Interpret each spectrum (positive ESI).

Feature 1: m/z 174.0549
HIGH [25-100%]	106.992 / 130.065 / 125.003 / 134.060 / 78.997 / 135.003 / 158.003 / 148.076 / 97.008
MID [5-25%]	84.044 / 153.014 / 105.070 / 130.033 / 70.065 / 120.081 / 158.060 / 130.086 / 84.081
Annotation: Losses from the precursor: CO2 to 130.065. Best ion formula, uncertain: C10H8NO2+. This ion alone may not settle the call. Much of the strong signal is not assigned to this ion. Retention 1.7 min.

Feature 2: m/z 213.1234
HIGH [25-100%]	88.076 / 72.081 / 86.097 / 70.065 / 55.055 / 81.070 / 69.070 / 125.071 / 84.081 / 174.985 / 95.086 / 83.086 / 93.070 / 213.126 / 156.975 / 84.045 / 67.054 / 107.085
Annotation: Losses from the precursor: C5H7NO3 to 84.081. Fragments: 88.076 C4H10NO+, 72.081 C4H10N+. Tentatively Butabarbital, CCC(C)C1(CC)C(=O)N=C(O)NC1=O (C10H16N2O3, [M+H]+). (p = 0.58). Retention 1.5 min.
Structure candidates for C10H16N2O3 [M+H]+, most likely first: Butabarbital, CCC(C)C1(CC)C(=O)N=C(O)NC1=O 0.58; none of these 0.42

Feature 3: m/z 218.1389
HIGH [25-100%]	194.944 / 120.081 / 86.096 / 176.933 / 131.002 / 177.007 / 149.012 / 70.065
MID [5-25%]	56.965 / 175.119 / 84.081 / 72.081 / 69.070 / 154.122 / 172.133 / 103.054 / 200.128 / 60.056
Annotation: Losses from the precursor: CH2O2 + H2O to 154.122, C5H8O4 to 86.096, C6H10O4 to 72.081. Best ion formula, uncertain: C10H20NO4+. This spectrum alone may not be enough to confirm it. Much of the strong signal is not assigned to this ion. Retention 1.5 min.

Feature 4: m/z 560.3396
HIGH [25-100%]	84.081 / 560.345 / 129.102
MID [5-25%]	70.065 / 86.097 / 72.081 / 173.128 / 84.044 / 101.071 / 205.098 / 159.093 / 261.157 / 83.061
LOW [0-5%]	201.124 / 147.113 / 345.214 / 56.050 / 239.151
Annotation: Fragments with one fitting formula: 173.128 C8H17N2O2+, 129.102 C6H13N2O+, 101.071 C4H9N2O+, 86.097 C5H12N+, 84.081 C5H10N+, 84.044 C4H6NO+, 72.081 C4H10N+, 70.065 C4H8N+. Often a marker: 86.097 (leucine or isoleucine immonium), 84.081 (lysine or pipecolate immonium), 70.065 (proline immonium); isomers are possible. Retention 0.9 min.

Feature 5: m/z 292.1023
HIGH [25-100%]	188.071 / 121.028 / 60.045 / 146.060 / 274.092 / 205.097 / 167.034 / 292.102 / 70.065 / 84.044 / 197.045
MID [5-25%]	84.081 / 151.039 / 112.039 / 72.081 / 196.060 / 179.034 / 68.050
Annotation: Losses from the precursor: H2O to 274.092, C6H12O6 to 112.039. Composition C11H18NO8+; not identified further. (p = 1.00). Retention 1.5 min.
Structure candidates, most likely first: 5-N-Acetyl-2-deoxy-2,3-didehydro-neuraminic acid, CC(=O)NC1C(O)C=C(C(=O)O)OC1C(O)C(O)CO as [M+H]+ 0.30; N-acetylneuraminate, CC(=O)NC1C(O)CC(O)(C(=O)O)OC1C(O)C(O)CO as [M+H-H2O]+ 0.19; CC(=O)NC1C2CC(O)(OC1C(O)C(O)CO)C(=O)O2 as [M+H]+ 0.10; CC(=O)NC1C(O)CC2(O)OC1C(C(O)CO)OC2=O as [M+H]+ 0.05; CC(=O)NC1C=C(C(=O)O)OC(C(O)C(O)CO)C1O as [M+H]+ 0.03; none of these 0.33

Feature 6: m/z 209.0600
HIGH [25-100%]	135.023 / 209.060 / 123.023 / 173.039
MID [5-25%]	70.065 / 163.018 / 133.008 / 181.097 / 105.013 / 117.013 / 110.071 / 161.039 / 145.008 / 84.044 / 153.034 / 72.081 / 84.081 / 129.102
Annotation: Losses from the precursor: 2 H2O to 173.039, C2H6O to 163.018, SO3 to 129.102. Fragments with one fitting formula: 129.102 C6H13N2O+, 84.081 C5H10N+, 84.044 C4H6NO+, 72.081 C4H10N+, 70.065 C4H8N+. Often a marker: 70.065 (proline immonium); isomers are possible. Retention 1.4 min.

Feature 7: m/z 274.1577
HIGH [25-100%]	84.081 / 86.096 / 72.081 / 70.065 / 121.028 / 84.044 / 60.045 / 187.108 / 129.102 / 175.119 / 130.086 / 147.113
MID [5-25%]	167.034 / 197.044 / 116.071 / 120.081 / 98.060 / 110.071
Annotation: Fragments with one fitting formula: 130.086 C6H12NO2+, 129.102 C6H13N2O+, 86.096 C5H12N+, 84.081 C5H10N+, 84.044 C4H6NO+, 72.081 C4H10N+, 70.065 C4H8N+, 60.045 C2H6NO+. Often a marker: 86.096 (leucine or isoleucine immonium), 84.081 (lysine or pipecolate immonium), 84.044 (glutamate or glutamine fragment); isomers are possible. Ranked ion formulas (unconfirmed): C12H24N3O2S+ (82% of fragment height). Retention 0.5 min.

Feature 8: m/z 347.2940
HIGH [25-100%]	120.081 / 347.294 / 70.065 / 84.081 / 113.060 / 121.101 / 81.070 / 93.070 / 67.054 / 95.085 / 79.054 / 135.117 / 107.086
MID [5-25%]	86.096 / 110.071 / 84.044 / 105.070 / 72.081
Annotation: Fragments with one fitting formula: 121.101 C9H13+, 120.081 C8H10N+, 113.060 C6H9O2+, 93.070 C7H9+, 84.081 C5H10N+, 81.070 C6H9+, 70.065 C4H8N+, 67.054 C5H7+. Often a marker: 120.081 (phenylalanine immonium), 84.081 (lysine or pipecolate immonium), 70.065 (proline immonium); isomers are possible. Retention 1.9 min.

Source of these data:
Sample origin: Mus musculus
Acquired on: Q Exactive
Sample: setting: ileum; time: 89 days post infection; health: Chagas disease; material: small intestine tissue; method: C8 reverse phase, positive mode, Q Exactive ddMS2; treatment: Trypanosoma cruzi infection; distance from anus: 10 cm
Study: Mice GIMap Small-Intestine Positive
Accession: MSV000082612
